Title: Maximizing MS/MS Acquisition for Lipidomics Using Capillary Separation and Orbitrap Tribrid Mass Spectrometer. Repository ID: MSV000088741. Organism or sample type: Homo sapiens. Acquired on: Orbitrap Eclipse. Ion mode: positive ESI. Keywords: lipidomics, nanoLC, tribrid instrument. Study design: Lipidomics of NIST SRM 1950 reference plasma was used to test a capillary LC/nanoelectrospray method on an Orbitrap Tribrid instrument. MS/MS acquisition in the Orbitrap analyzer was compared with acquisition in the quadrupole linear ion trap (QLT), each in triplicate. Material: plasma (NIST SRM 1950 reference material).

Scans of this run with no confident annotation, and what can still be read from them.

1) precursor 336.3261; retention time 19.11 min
55.0540 33 C4H7+
57.0696 45 C4H9+
67.0539 41 C5H7+
69.0696 66 C5H9+
71.0851 17 C5H11+
81.0695 88 C6H9+
82.0728 31
83.0851 67 C6H11+
84.0885 24
95.0851 100 C7H11+
96.0884 41
97.1006 57 C7H13+
98.1040 28
100.0752 18 C5H10NO+
107.0849 18 C8H11+
109.1007 72 C8H13+
110.1041 26
111.1162 25 C8H15+
114.0908 17 C6H12NO+
121.1005 35 C9H13+
123.1161 38 C9H15+
124.1195 19
135.1163 26 C10H15+
136.1197 17
137.1320 21 C10H17+ (loss of C12H25NO)
149.1318 22 C11H17+ (loss of C11H25NO)
302.2914 23
320.3021 60
Assignment: Composition C22H42NO+; not identified further. Estimated probability 0.97.

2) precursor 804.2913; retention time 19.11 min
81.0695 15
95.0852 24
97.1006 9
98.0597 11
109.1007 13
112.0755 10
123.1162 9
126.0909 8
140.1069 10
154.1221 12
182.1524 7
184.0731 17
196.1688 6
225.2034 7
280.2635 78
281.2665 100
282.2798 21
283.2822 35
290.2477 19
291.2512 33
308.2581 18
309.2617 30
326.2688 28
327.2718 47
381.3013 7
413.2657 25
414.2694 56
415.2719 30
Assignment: Low-mass fragments fit 154.1221 C9H16NO+, 140.1069 C8H14NO+, 126.0909 C7H12NO+, 123.1162 C9H15+, 112.0755 C6H10NO+, 109.1007 C8H13+, 98.0597 C5H8NO+, 97.1006 C7H13+, 95.0852 C7H11+, 81.0695 C6H9+. No confident formula. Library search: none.

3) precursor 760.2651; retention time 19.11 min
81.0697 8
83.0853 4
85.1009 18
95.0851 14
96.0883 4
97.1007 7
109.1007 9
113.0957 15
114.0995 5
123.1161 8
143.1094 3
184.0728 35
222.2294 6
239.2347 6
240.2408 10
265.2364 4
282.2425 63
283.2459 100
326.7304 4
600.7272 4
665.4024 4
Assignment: Low-mass fragments fit 123.1161 C9H15+, 113.0957 C7H13O+, 109.1007 C8H13+, 97.1007 C7H13+, 95.0851 C7H11+, 85.1009 C6H13+, 81.0697 C6H9+. No confident formula. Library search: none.

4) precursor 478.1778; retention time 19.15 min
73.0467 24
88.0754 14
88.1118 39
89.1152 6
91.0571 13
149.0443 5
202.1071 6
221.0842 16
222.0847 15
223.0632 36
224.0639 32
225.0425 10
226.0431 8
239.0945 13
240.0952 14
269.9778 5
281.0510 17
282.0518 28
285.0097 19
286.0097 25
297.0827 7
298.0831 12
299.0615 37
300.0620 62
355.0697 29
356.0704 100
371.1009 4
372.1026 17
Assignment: Low-mass fragments fit 88.1118 C5H14N+, 88.0754 C4H10NO+. No confident formula. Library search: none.

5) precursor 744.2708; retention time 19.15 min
69.0695 13 C5H9+
74.0235 6
83.0851 25 C6H11+
97.1007 25 C7H13+
111.1167 8 C8H15+
184.0726 27 C9H12O4+•
189.1710 5
191.9140 5
240.2679 28 C16H34N+
266.2471 12 C17H32NO+
287.2753 8
384.7736 6
401.2243 5
412.7689 10
441.0116 5
490.0451 100 C17H16NO16+
496.8595 6
511.8509 9
534.0342 29 C18H16NO18+
538.9111 6
744.2756 7 C33H46NO18+ (precursor)
Assignment: Ion formula probably C33H46NO18+. A better scan would help confirm this. Estimated probability 0.79.

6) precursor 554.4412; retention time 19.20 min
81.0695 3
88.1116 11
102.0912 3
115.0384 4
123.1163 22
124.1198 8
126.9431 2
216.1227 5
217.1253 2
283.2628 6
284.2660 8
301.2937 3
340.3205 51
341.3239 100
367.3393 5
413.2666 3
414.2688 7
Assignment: Composition C32H60NO6+; not identified further. A better scan would help confirm this.

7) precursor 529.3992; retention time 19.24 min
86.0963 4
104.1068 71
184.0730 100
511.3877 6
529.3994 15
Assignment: Ranked ion formulas (unconfirmed): C32H53N2O4+ (84% of fragment height). Assuming C32H53N2O4+: fragments: 511.3877 C32H51N2O3+, 104.1068 C5H14NO+, 86.0963 C5H12N+. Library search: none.

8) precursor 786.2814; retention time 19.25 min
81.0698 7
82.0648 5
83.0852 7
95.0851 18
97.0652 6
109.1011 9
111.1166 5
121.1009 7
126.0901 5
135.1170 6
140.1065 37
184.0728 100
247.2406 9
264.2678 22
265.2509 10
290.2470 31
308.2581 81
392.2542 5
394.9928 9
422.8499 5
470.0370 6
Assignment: Low-mass fragments fit 140.1065 C8H14NO+, 135.1170 C10H15+, 121.1009 C9H13+, 111.1166 C8H15+, 109.1011 C8H13+, 95.0851 C7H11+, 83.0852 C6H11+, 81.0698 C6H9+. No confident formula. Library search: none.

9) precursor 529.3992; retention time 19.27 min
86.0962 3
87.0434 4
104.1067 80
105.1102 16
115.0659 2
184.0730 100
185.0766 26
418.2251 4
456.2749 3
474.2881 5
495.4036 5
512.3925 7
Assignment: Low-mass fragments fit 104.1067 C5H14NO+. Often a marker: 104.1067 (choline); isomers are possible. Ranked ion formulas (unconfirmed): C32H53N2O4+ (52% of fragment height). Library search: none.

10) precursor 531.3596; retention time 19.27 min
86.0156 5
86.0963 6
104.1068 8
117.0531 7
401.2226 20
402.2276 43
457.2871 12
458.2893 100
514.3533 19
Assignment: Low-mass fragments fit 104.1068 C5H14NO+, 86.0963 C5H12N+. No confident formula. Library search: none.

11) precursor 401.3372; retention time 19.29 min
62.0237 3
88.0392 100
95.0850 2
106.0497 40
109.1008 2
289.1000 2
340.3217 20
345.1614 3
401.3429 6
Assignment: Ranked ion formulas (unconfirmed): C22H45N2O4+ (62% of fragment height). The first would be C22H44N2O4 as [M+H]+. Assuming C22H45N2O4+: assigned ions: 106.0497 C3H8NO3+, 88.0392 C3H6NO2+. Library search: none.

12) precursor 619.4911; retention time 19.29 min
97.0556 4
184.0725 12 C9H12O4+•
339.2504 100 C18H36NaO4+
340.8731 4
395.4053 4
619.4900 91 C36H68NaO6+ (precursor)
Assignment: Ion formula probably C36H68NaO6+. Estimated probability 0.68.

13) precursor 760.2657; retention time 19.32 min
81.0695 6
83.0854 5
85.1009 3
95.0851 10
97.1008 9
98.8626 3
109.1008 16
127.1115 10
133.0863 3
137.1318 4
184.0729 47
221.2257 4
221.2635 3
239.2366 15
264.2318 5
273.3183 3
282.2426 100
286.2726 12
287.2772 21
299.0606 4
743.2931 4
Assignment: Low-mass fragments fit 127.1115 C8H15O+, 109.1008 C8H13+, 97.1008 C7H13+, 95.0851 C7H11+, 83.0854 C6H11+, 81.0695 C6H9+. No confident formula. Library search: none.

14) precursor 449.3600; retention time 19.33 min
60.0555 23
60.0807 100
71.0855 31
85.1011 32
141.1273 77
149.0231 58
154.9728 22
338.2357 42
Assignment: Composition C26H50NaO4+; not identified further. This ion alone may not settle the call.

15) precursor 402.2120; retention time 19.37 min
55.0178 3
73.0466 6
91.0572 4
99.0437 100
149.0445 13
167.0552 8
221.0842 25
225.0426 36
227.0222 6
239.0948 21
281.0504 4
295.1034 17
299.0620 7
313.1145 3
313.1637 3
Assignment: Reads as siloxane background ion. Estimated probability 0.95.

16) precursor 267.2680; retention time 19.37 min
55.0541 34 C4H7+
57.0698 100 C4H9+
67.0541 28 C5H7+
69.0697 82 C5H9+ (loss of C13H26O)
71.0490 13 C4H7O+ (loss of C14H28)
71.0854 25 C5H11+ (loss of C13H24O)
81.0697 50 C6H9+ (loss of C12H26O)
83.0854 66 C6H11+ (loss of C12H24O)
85.0647 7 C5H9O+ (loss of C13H26)
85.1010 10 C6H13+ (loss of C12H22O)
95.0486 7
95.0853 68 C7H11+ (loss of C11H24O)
97.0647 6 C6H9O+ (loss of C12H26)
97.1008 54 C7H13+ (loss of C11H22O)
98.9839 15
99.0434 6
101.0229 5
109.0652 7
109.1008 41 C8H13+ (loss of C10H22O)
111.1165 24 C8H15+ (loss of C10H20O)
121.1007 8 C9H13+ (loss of C9H22O)
123.1166 19 C9H15+ (loss of C9H20O)
137.1325 10 C10H17+ (loss of C8H18O)
149.0969 5
151.1473 8 C11H19+ (loss of C7H16O)
Assignment: Composition C18H35O+; not identified further. Likely class: Fatty Acyls. Estimated probability 1.00.

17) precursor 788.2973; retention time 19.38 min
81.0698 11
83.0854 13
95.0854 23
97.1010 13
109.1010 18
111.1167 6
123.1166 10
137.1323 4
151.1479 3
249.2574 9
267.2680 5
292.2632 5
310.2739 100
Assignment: Low-mass fragments fit 123.1166 C9H15+, 111.1167 C8H15+, 109.1010 C8H13+, 97.1010 C7H13+, 95.0854 C7H11+, 83.0854 C6H11+, 81.0698 C6H9+. No confident formula. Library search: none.

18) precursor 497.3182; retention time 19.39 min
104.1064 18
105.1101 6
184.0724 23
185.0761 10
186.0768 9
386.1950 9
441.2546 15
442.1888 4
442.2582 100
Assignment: Mass differences fit C4H8 to 441.2546. Low-mass fragments fit 104.1064 C5H14NO+. Often a marker: 104.1064 (choline); isomers are possible. No confident formula. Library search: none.

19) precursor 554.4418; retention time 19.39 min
123.1163 18 C9H15+
130.1531 4
212.1331 4
223.0822 4
239.0926 3
283.2622 11 C18H35O2+
340.3206 100 C21H42NO2+
350.9659 4
354.3372 5
366.3314 5
378.3435 5
413.2656 23
490.6630 4
554.4405 30 C32H60NO6+ (precursor)
Assignment: Ion formula probably C32H60NO6+. Likely class: Fatty Acyls. A better scan would help confirm this. Estimated probability 0.89.
